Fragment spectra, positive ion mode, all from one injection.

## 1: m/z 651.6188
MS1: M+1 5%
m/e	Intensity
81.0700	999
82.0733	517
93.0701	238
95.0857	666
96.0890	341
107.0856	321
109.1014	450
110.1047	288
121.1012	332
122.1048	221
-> Small ions: 109.1014 C8H13+, 107.0856 C8H11+, 95.0857 C7H11+, 93.0701 C7H9+, 81.0700 C6H9+. No confident formula. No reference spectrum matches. Retention 7.7 min. Energy setting: 30.

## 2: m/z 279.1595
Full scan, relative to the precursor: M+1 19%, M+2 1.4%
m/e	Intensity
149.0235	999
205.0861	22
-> [M+H]+ of C16H22O4; a weak lead is Dibutyl phthalate, CCCCOC(=O)c1ccccc1C(=O)OCCCC or something close to it. Class: Benzene and substituted derivatives. Retention 7.7 min. Energy setting: 30.
Assigned peaks: 149.0235 = C8H5O3+
Ranked candidates for C16H22O4 [M+H]+: Dibutyl phthalate, CCCCOC(=O)c1ccccc1C(=O)OCCCC, p=47%; Diisobutyl phthalate, CC(C)COC(=O)c1ccccc1C(=O)OCC(C)C, p=8%; Octyl hydrogen phthalate, CCCCCCCCOC(=O)c1ccccc1C(=O)O, p=5%; MEHP, CCCCC(CC)COC(=O)c1ccccc1C(=O)O, p=4%; other, p=36%

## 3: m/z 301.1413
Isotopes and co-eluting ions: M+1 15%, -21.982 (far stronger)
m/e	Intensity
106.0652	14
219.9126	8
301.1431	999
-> Ion formula probably C16H22NaO4+. A better scan would help confirm this. Retention 7.8 min. Energy setting: 30.

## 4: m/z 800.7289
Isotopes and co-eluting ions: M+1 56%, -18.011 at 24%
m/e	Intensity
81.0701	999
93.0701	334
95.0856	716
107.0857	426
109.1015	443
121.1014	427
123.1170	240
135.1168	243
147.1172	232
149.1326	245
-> Ion formula probably C55H94NO2+. Retention 7.8 min. Energy setting: 30.
Assigned peaks: 81.0701 = C6H9+; 93.0701 = C7H9+; 95.0856 = C7H11+; 107.0857 = C8H11+; 109.1015 = C8H13+; 123.1170 = C9H15+; 135.1168 = C10H15+; 147.1172 = C11H15+; 149.1326 = C11H17+

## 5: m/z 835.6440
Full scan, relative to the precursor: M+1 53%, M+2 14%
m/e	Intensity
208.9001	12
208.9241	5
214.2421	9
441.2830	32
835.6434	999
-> [M+Na]+ of C51H88O7; probably 16:0-Glc-Stigmasterol, CCCCCCCCCCCCCCCC(=O)OCC1OC(OC2CCC3(C)C(=CCC4C3CCC3(C)C(C(C)C=CC(CC)C(C)C)CCC43)C2)C(O)C(O)C1O or a near isomer. Class: Steroids and steroid derivatives. Another ion of the same compound would help confirm this. Retention 7.8 min. Energy setting: 30.
Assigned peaks: 441.2830 = C22H42NaO7+; 835.6434 = C51H88NaO7+ precursor

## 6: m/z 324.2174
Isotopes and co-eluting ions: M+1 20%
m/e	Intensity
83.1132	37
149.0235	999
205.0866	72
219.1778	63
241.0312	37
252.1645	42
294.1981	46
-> Composition C18H30NO4+; not identified further. Class: Benzene and substituted derivatives. A better scan would help confirm this. Retention 7.8 min. Energy setting: 30.
Assigned peaks: 149.0235 = C8H5O3+

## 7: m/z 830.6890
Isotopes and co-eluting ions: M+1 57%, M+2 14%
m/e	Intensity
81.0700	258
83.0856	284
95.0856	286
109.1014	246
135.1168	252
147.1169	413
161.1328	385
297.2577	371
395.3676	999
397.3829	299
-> [M+NH4]+ of C51H88O7; a weak lead is 16:0-Glc-Stigmasterol, CCCCCCCCCCCCCCCC(=O)OCC1OC(OC2CCC3(C)C(=CCC4C3CCC3(C)C(C(C)C=CC(CC)C(C)C)CCC43)C2)C(O)C(O)C1O or something close to it. Class: Steroids and steroid derivatives. Retention 7.8 min. Energy setting: 30.
Assigned peaks: 81.0700 = C6H9+; 83.0856 = C6H11+; 95.0856 = C7H11+; 109.1014 = C8H13+; 135.1168 = C10H15+; 147.1169 = C11H15+; 161.1328 = C12H17+; 297.2577 = C22H33+; 395.3676 = C29H47+; 397.3829 = C29H49+
Ranked candidates for C51H88O7 [M+NH4]+: 16:0-Glc-Stigmasterol, CCCCCCCCCCCCCCCC(=O)OCC1OC(OC2CCC3(C)C(=CCC4C3CCC3(C)C(C(C)C=CC(CC)C(C)C)CCC43)C2)C(O)C(O)C1O, p=51%; CCCCCCCCCCCCCCCCC(=O)OCC1OC(OC2CCC3(C)C(=CCC4C3CCC3(C)C(C(C)C=CC(C)C(C)C)CCC43)C2)C(O)C(O)C1O, p=7%; other, p=42%

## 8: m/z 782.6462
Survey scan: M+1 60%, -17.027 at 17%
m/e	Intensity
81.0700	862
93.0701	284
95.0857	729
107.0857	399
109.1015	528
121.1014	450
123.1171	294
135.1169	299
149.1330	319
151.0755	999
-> Ion formula probably C53H84NO3+. Retention 7.9 min. Energy setting: 30.
Assigned peaks: 81.0700 = C6H9+; 93.0701 = C7H9+; 95.0857 = C7H11+; 107.0857 = C8H11+; 109.1015 = C8H13+; 123.1171 = C9H15+; 135.1169 = C10H15+; 149.1330 = C11H17+; 151.0755 = C9H11O2+
Ranked candidates for C53H80O3 [M+NH4]+: CC(C)=CCCC(C)=CCCC(C)=CCCC(C)=CCCC(C)=CCCC(C)=CCCC(C)=CCCC(C)=CC(O)CC(C)=CCC1=CC(=O)C(C)=C(C)C1=O, p=14%; other, p=86%

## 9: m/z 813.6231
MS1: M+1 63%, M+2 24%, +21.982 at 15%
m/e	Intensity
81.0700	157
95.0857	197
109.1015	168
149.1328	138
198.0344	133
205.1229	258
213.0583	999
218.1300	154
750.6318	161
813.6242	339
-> Small ions: 149.1328 C11H17+, 109.1015 C8H13+, 95.0857 C7H11+, 81.0700 C6H9+. No confident formula. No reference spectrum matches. Retention 7.9 min. Energy setting: 30.

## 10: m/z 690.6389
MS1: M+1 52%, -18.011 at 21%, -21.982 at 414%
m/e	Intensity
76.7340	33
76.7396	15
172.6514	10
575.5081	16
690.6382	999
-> Composition C42H85NNaO4+; not identified further. Another ion of the same compound would help confirm this. Retention 7.9 min. Energy setting: 30.

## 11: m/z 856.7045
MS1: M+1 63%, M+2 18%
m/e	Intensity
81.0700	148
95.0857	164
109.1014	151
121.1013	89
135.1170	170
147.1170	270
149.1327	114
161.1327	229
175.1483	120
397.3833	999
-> [M+NH4]+ of C53H90O7; a weak lead is CCCCCCC=CCC=CCCCCCCC(=O)OCC1OC(OC2CCC3(C)C(=CCC4C3CCC3(C)C(C(C)CCC(CC)C(C)C)CCC43)C2)C(O)C(O)C1O or something close to it. Retention 7.9 min. Energy setting: 30.
Assigned peaks: 81.0700 = C6H9+; 95.0857 = C7H11+; 109.1014 = C8H13+; 135.1170 = C10H15+; 147.1170 = C11H15+; 149.1327 = C11H17+; 161.1327 = C12H17+; 175.1483 = C13H19+; 397.3833 = C29H49+
Ranked candidates for C53H90O7 [M+NH4]+: CCCCCCC=CCC=CCCCCCCC(=O)OCC1OC(OC2CCC3(C)C(=CCC4C3CCC3(C)C(C(C)CCC(CC)C(C)C)CCC43)C2)C(O)C(O)C1O, p=21%; CCCCCC=CCC=CCCCCCCCC(=O)OC1C(O)C(CO)OC(OC2CCC3(C)C(=CCC4C3CCC3(C)C(C(C)CCC(CC)C(C)C)CCC43)C2)C1O, p=5%; other, p=74%

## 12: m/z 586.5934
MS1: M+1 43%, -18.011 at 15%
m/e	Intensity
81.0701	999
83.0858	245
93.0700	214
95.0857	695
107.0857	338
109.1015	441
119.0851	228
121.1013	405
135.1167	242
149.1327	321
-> Ion formula probably C40H76NO+. Retention 7.9 min. Energy setting: 30.
Assigned peaks: 81.0701 = C6H9+; 83.0858 = C6H11+; 93.0700 = C7H9+; 95.0857 = C7H11+; 107.0857 = C8H11+; 109.1015 = C8H13+; 119.0851 = C9H11+; 135.1167 = C10H15+; 149.1327 = C11H17+

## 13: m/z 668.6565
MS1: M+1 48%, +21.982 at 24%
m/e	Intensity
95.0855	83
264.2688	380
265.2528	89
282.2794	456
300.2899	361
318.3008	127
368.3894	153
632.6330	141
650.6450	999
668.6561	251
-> Likely the lipid Cer 42:0;O3 (C42H85NO4, [M+H]+). Retention 7.9 min. Energy setting: 30.
Assigned peaks: 95.0855 = C7H11+; 264.2688 = C18H34N+; 265.2528 = C18H33O+; 282.2794 = C18H36NO+; 300.2899 = C18H38NO2+; 318.3008 = C18H40NO3+; 368.3894 = C24H50NO+; 632.6330 = C42H82NO2+ loss of 2 H2O; 650.6450 = C42H84NO3+ loss of H2O; 668.6561 = C42H86NO4+ precursor

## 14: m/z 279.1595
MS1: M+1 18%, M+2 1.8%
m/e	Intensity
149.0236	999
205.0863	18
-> [M+H]+ of C16H22O4; a weak lead is Dibutyl phthalate, CCCCOC(=O)c1ccccc1C(=O)OCCCC or something close to it. Class: Benzene and substituted derivatives. Retention 7.9 min. Energy setting: 30.
Assigned peaks: 149.0236 = C8H5O3+
Ranked candidates for C16H22O4 [M+H]+: Dibutyl phthalate, CCCCOC(=O)c1ccccc1C(=O)OCCCC, p=47%; Diisobutyl phthalate, CC(C)COC(=O)c1ccccc1C(=O)OCC(C)C, p=7%; Octyl hydrogen phthalate, CCCCCCCCOC(=O)c1ccccc1C(=O)O, p=6%; MEHP, CCCCC(CC)COC(=O)c1ccccc1C(=O)O, p=4%; other, p=36%

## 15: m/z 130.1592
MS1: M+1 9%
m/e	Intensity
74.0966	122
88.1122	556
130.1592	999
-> Composition C8H20N+; not identified further. Class: Organonitrogen compounds. Retention 7.9 min. Energy setting: 30.
Assigned peaks: 74.0966 = C4H12N+ loss of C4H8; 88.1122 = C5H14N+ loss of C3H6; 130.1592 = C8H20N+ precursor

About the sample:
Organism: Arabidopsis thaliana
Acquired on: Thermo Q Exactive HF hybrid Orbitrap
Material: plant tissue
Method: lipidomics, CSH C18, positive mode
Title: Arabidopsis Nit1 knockout metabolomics
Repository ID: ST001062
